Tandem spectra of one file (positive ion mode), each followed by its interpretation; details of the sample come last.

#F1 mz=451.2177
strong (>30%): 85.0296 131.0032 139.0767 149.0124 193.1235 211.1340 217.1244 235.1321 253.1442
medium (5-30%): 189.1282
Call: Ion formula C21H31N4O7+; adduct and structure open. A better scan would help confirm this. Retention time: 3.1 min.

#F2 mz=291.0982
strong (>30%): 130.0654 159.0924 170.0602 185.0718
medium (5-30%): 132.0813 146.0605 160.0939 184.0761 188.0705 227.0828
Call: Tentatively Malonyltryptophan, O=C(O)CC(=O)NC(Cc1c[nH]c2ccccc12)C(=O)O (C14H14N2O5, [M+H]+). Retention time: 3.1 min.
Peak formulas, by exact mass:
130.0654 C9H8N+ (C5H7NO5 lost)
132.0813 C9H10N+ (C5H5NO5 lost)
146.0605 C9H8NO+ (C5H7NO4 lost)
159.0924 C10H11N2+ (C4H4O5 lost)
170.0602 C11H8NO+ (C3H7NO4 lost)
184.0761 C12H10NO+ (C2H5NO4 lost)
185.0718 C11H9N2O+ (C3H6O4 lost)
188.0705 C11H10NO2+ (C3H5NO3 lost)
227.0828 C13H11N2O2+ (CH2O2 + H2O lost)
Structure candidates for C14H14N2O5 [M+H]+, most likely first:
Malonyltryptophan, O=C(O)CC(=O)NC(Cc1c[nH]c2ccccc12)C(=O)O 66%
other 34%

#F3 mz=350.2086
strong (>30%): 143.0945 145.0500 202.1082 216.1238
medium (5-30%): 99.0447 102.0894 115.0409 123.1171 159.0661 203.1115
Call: Likely formula C18H27N3O4 ([M+H]+, ion C18H28N3O4+). A better scan would help confirm this. Retention time: 3.2 min.
Peak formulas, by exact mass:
99.0447 C5H7O2+
123.1171 C9H15+
145.0500 C6H9O4+
159.0661 C7H11O4+ (C11H17N3 lost)
202.1082 C9H16NO4+ (C9H12N2 lost)
216.1238 C10H18NO4+ (C8H10N2 lost)

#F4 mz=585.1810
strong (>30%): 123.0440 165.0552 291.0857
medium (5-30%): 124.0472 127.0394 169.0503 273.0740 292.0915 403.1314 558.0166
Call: [M+H]+ of C26H32O15; a weak lead is 3-hydroxyphloretin 2'-O-xylosylglucoside, O=C(CCc1ccc(O)c(O)c1)c1c(O)cc(O)cc1OC1OC(COC2OCC(O)C(O)C2O)C(O)C(O)C1O or something close to it. Class: Flavonoids. Retention time: 3.2 min.
Peak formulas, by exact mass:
123.0440 C7H7O2+
127.0394 C6H7O3+
165.0552 C9H9O3+
169.0503 C8H9O4+
291.0857 C15H15O6+

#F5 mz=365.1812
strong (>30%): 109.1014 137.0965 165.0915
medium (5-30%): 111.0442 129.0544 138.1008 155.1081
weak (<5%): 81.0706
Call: Likely formula C16H28O9 ([M+H]+, ion C16H29O9+). Retention time: 3.3 min.
Peak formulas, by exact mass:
81.0706 C6H9+
109.1014 C8H13+
111.0442 C6H7O2+
129.0544 C6H9O3+
137.0965 C9H13O+
165.0915 C10H13O2+
Structure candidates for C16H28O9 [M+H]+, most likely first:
CC(=CCCC(C)CC(=O)O)C(=O)OCC(O)C(O)C(O)C(O)CO (in silico) 12%
other 88%

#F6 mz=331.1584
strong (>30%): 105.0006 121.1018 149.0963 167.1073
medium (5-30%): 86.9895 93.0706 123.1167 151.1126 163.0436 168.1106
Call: By mass alone: 151.1126 C10H15O+, 123.1167 C9H15+, 121.1018 C9H13+, 93.0706 C7H9+. Tentative formulas, best first: C16H27O5S+ 0.32. Retention time: 3.3 min.

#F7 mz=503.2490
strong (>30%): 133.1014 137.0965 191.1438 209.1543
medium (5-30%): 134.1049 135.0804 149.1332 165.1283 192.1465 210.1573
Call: [M+H]+ of C24H38O11; a weak lead is CC1=C(C=CC(C)OC2OC(COC3OCC(O)C(O)C3O)C(O)C(O)C2O)C(C)(C)CC(=O)C1 or something close to it. Retention time: 3.4 min.
Peak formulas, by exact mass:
133.1014 C10H13+
135.0804 C9H11O+
137.0965 C9H13O+
149.1332 C11H17+
165.1283 C11H17O+
191.1438 C13H19O+
209.1543 C13H21O2+
Structure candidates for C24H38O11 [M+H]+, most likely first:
CC1=C(C=CC(C)OC2OC(COC3OCC(O)C(O)C3O)C(O)C(O)C2O)C(C)(C)CC(=O)C1 25%
CC1=CC(=O)CC(C)(C)C1C=CC(C)OC1OC(COC2OC(CO)C(O)C2O)C(O)C(O)C1O 7%
CC1=C(C=CC(C)OC2OC(CO)C(O)C(O)C2OC2OCC(O)(CO)C2O)C(C)(C)CC(=O)C1 5%
3-Oxo-alpha-ionol 9-[apiosyl-(1->6)-glucoside], CC1=CC(=O)CC(C)(C)C1C=CC(C)OC1OC(COC2OCC(O)(CO)C2O)C(O)C(O)C1O 3%
other 60%

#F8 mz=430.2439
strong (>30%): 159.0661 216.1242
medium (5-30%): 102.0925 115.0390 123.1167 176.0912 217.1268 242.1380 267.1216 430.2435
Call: [M+H]+ of C21H35NO8, probably COC(=O)CCC(=O)OCCN1C(C)(C)CC(OC(=O)CCC(=O)OC)CC1(C)C. Class: Carboxylic acids and derivatives. Retention time: 3.4 min.
Peak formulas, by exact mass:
102.0925 C5H12NO+
115.0390 C5H7O3+
123.1167 C9H15+
159.0661 C7H11O4+
176.0912 C7H14NO4+
216.1242 C10H18NO4+
430.2435 precursor
Structure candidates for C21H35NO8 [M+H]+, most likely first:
COC(=O)CCC(=O)OCCN1C(C)(C)CC(OC(=O)CCC(=O)OC)CC1(C)C 78%
other 22%

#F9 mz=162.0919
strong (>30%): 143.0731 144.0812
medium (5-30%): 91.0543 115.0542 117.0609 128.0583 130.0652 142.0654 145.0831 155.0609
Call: [M+H]+ of C10H11NO, probably Indole-3-ethanol, OCCc1c[nH]c2ccccc12. Retention time: 3.4 min.
Peak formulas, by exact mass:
91.0543 C7H7+ (C3H5NO lost)
115.0542 C9H7+ (CH5NO lost)
130.0652 C9H8N+ indolylmethyl (quinolinium)
143.0731 C10H9N+•
144.0812 C10H10N+ (H2O lost)
Structure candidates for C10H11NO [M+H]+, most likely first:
Indole-3-ethanol, OCCc1c[nH]c2ccccc12 75%
other 25%

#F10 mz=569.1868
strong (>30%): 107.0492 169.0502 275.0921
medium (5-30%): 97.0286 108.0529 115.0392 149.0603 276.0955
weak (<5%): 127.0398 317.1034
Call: Likely formula C26H32O14 ([M+H]+, ion C26H33O14+). Retention time: 3.5 min.
Peak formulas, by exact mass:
97.0286 C5H5O2+
107.0492 C7H7O+
115.0392 C5H7O3+
127.0398 C6H7O3+
149.0603 C9H9O2+
169.0502 C8H9O4+
275.0921 C15H15O5+
317.1034 C17H17O6+
Structure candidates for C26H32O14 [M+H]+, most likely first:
O=C(CCc1ccc(O)cc1)c1c(O)cc(O)cc1OC1OC(COC2OCC(O)C(O)C2O)C(O)C(O)C1O 30%
Phloretin xylosyl-galactoside, O=C(CCc1ccc(O)cc1)c1c(O)cc(O)cc1OC1OC(CO)C(O)C(O)C1OC1OC(CO)C(O)C1O 4%
other 66%

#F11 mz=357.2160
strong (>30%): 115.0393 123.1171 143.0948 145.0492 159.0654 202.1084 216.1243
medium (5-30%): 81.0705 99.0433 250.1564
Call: Likely magnesium adduct ion: MgC17H34N2O2Cl+. Retention time: 3.5 min.

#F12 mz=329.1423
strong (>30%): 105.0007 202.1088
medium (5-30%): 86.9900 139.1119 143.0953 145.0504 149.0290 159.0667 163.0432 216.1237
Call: No annotation. Retention time: 3.5 min.

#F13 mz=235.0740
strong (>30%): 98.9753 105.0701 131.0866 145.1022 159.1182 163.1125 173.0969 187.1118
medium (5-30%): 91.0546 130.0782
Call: By mass alone: 131.0866 C10H11+, 105.0701 C8H9+, 91.0546 C7H7+. Retention time: 3.6 min.

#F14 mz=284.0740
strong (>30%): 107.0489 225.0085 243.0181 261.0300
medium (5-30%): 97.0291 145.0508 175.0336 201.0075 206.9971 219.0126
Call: Likely metal adduct ion. Retention time: 3.6 min.

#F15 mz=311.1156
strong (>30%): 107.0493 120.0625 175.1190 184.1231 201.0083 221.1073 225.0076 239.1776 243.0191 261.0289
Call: Not annotated. Retention time: 3.7 min.

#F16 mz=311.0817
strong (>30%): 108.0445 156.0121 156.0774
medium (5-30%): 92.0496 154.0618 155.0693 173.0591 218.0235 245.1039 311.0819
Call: [M+H]+ of C12H14N4O4S, probably Sulfadimethoxine, COc1cc(NS(=O)(=O)c2ccc(N)cc2)nc(OC)n1. Retention time: 3.9 min.
Peak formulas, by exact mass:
92.0496 C6H6N+
108.0445 C6H6NO+
154.0618 C6H8N3O2+ (C6H7NO2S lost)
156.0121 C6H6NO2S+ (C6H9N3O2 lost)
156.0774 C6H10N3O2+ (C6H5NO2S lost)
218.0235 C6H8N3O4S+ (C6H7N lost)
245.1039 C12H13N4O2+ (H2O2S lost)
311.0819 precursor
Structure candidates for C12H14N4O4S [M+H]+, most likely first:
Sulfadimethoxine, COc1cc(NS(=O)(=O)c2ccc(N)cc2)nc(OC)n1 79%
sulphamoprine, COc1cc(OC)nc(NS(=O)(=O)c2ccc(N)cc2)n1 9%
Sulfadoxine, COc1ncnc(NS(=O)(=O)c2ccc(N)cc2)c1OC 5%
other 7%

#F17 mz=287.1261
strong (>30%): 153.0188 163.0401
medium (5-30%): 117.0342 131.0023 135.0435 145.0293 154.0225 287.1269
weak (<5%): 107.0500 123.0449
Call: Likely calcium adduct ion: CaC9H24N2O4Na+. Retention time: 3.9 min.

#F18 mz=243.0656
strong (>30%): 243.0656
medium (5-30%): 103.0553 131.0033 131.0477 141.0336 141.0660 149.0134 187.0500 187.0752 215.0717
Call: Neutral losses: CO to 215.0717. By mass alone: 141.0660 C6H9N2O2+. Retention time: 4.1 min.

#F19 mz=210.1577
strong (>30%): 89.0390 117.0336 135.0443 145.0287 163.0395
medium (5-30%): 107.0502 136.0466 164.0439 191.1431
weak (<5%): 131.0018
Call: Ion formula C13H21O2+; adduct and structure open. The selected precursor is its M+1 isotope peak. Retention time: 4.1 min.

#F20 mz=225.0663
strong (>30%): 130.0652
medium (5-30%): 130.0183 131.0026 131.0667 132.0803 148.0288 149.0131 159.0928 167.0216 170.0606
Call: By mass alone: 130.0652 C9H8N+. Tentative formulas, best first: C13H9N2O2+ 0.17. Retention time: 4.2 min.

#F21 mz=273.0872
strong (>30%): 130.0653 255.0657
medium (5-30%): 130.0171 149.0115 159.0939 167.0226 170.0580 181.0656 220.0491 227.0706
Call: By mass alone: 130.0653 C9H8N+. Retention time: 4.2 min.

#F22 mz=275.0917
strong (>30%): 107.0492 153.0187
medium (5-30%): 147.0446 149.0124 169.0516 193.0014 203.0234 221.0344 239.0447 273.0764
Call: [M+H]+ of C15H14O5, probably phloretin, O=C(CCc1ccc(O)cc1)c1c(O)cc(O)cc1O. Class: Linear 1,3-diarylpropanoids. A better scan would help confirm this. Retention time: 4.3 min.
Peak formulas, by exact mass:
107.0492 C7H7O+ hydroxybenzyl
147.0446 C9H7O2+ (C6H8O3 lost)
153.0187 C7H5O4+ (C8H10O lost)
Structure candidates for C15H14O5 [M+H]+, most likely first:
phloretin, O=C(CCc1ccc(O)cc1)c1c(O)cc(O)cc1O 87%
other 13%

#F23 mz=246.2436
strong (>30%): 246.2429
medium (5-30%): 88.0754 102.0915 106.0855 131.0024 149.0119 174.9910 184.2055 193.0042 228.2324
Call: Ion formula C14H32NO2+; adduct and structure open. A better scan would help confirm this. Retention time: 4.5 min.

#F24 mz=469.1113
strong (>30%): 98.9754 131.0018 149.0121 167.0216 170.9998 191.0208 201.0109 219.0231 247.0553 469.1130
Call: Ion formula C22H22NaO10+; adduct and structure open. This ion alone may not settle the call. Much of the strong signal is not assigned to this ion. Retention time: 4.6 min.

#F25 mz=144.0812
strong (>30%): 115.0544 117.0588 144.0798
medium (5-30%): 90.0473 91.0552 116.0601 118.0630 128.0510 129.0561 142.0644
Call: Ion formula C10H10N+; adduct and structure open. A better scan would help confirm this. Retention time: 4.9 min.

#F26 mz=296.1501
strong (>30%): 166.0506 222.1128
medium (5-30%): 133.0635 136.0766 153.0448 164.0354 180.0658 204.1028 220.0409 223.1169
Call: Tentative formulas, best first: C15H22NO5+ 0.70. If C15H22NO5+: fragment formulas: 222.1128 C12H16NO3+, 204.1028 C12H14NO2+, 180.0658 C9H10NO3+, 166.0506 C8H8NO3+, 164.0354 C8H6NO3+, 136.0766 C8H10NO+. Retention time: 4.9 min.

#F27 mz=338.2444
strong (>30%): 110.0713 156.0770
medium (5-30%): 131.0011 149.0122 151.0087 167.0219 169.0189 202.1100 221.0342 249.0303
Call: [M+H]+ of C18H31N3O3; a weak lead is 2-(dodecanoylamino)-3-(1H-imidazol-5-yl)propanoic acid, CCCCCCCCCCCC(=O)NC(Cc1cnc[nH]1)C(=O)O or something close to it. Retention time: 5.0 min.
Peak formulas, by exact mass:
110.0713 C5H8N3+
156.0770 C6H10N3O2+ (C12H22O lost)
Structure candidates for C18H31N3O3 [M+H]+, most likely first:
His-C12:0, CCCCCCCCCCCC(=O)NC(Cc1ncc[nH]1)C(=O)O 30%
2-(dodecanoylamino)-3-(1H-imidazol-5-yl)propanoic acid, CCCCCCCCCCCC(=O)NC(Cc1cnc[nH]1)C(=O)O 17%
other 53%

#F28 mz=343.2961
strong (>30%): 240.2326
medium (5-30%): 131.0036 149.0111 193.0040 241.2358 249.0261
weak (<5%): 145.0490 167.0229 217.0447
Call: Ion formula C19H39N2O3+; adduct and structure open. A better scan would help confirm this. Retention time: 5.2 min.
Peak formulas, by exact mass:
240.2326 C15H30NO+ (C4H9NO2 lost)

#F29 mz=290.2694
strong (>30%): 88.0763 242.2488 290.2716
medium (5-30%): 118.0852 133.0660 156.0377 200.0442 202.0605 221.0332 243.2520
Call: Ion formula probably C16H36NO3+. A better scan would help confirm this. Retention time: 5.3 min.
Peak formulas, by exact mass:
88.0763 C4H10NO+
242.2488 C15H32NO+ (CH4O2 lost)
290.2716 precursor

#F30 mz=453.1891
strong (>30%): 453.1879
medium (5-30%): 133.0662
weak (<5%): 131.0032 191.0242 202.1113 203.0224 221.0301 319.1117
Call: Ion formula probably C24H30NaO7+. A better scan would help confirm this. Retention time: 5.5 min.

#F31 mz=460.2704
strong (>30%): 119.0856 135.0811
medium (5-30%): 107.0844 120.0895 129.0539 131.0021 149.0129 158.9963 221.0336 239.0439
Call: By mass alone: 135.0811 C9H11O+, 119.0856 C9H11+. Retention time: 5.8 min.

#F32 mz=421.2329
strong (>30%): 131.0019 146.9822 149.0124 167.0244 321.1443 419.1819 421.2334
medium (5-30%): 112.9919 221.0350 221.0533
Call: [M+Na]+ of C18H39O7P, probably Tri(butoxyethyl)phosphate, CCCCOCCOP(=O)(OCCOCCCC)OCCOCCCC. Retention time: 6.8 min.
Peak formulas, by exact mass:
146.9822 C2H5NaO4P+
321.1443 C12H27NaO6P+ (C6H12O lost)
421.2334 precursor
Structure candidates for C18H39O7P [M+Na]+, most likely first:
Tri(butoxyethyl)phosphate, CCCCOCCOP(=O)(OCCOCCCC)OCCOCCCC 87%
other 13%

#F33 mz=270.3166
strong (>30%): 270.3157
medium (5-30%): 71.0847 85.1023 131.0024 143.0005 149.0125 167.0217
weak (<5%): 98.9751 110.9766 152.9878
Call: Ion formula C18H40N+; adduct and structure open. A better scan would help confirm this. Retention time: 7.3 min.

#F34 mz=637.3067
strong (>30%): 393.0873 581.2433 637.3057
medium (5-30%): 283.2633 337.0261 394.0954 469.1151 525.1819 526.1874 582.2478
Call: Ion formula probably C33H51O8P2+. Retention time: 8.3 min.
Peak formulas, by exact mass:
283.2633 C18H35O2+
393.0873 C15H23O8P2+
525.1819 C25H35O8P2+ (C8H16 lost)
581.2433 C29H43O8P2+ (C4H8 lost)
637.3057 precursor
Structure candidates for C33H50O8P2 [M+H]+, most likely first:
CC(C)(C)c1ccc(OP2(=O)OCC3(CO2)COP(=O)(Oc2ccc(C(C)(C)C)cc2C(C)(C)C)OC3)c(C(C)(C)C)c1 47%
other 53%

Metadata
Source given for the study: food metagenome
Instrument: maXis
Study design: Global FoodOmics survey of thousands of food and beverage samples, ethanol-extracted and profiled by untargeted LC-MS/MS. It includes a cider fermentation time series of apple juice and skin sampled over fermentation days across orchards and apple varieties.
Strain: apple variety Fuji
Material: supernatant from fermenting juice
Method: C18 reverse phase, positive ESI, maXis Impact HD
Time: day 18 of fermentation
Extract: methanol
Latitude and longitude as deposited: 33.07 N, 116.59 W
Data set: GFOP - Food - Plate1-26;28
Tags: Food, Global FoodOmics, GFOP, Beverage
MassIVE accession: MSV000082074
